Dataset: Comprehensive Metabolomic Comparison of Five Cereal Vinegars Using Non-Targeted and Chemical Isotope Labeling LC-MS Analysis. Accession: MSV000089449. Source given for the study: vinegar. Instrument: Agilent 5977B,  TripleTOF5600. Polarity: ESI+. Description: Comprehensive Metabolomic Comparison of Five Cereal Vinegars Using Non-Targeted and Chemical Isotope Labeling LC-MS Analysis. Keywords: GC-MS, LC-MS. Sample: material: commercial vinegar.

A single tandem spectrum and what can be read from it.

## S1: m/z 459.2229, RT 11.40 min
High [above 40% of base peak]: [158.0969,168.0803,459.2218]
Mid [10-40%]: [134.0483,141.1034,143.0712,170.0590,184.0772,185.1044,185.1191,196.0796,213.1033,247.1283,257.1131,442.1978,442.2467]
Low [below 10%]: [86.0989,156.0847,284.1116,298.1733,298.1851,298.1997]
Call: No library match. Candidate ion formulas, none certain: C23H31N4O6+ (86% of fragment height). If C23H31N4O6+: main product ions: 442.1978 C23H28N3O6+, 257.1131 C11H17N2O5+, 247.1283 C10H19N2O5+, 213.1033 C13H13N2O+, 185.1044 C7H13N4O2+, 184.0772 C12H10NO+, 168.0803 C12H10N+, 158.0969 C11H12N+, 143.0712 C7H11O3+, 141.1034 C7H13N2O+. Neutral losses: NH3 to 442.1978.
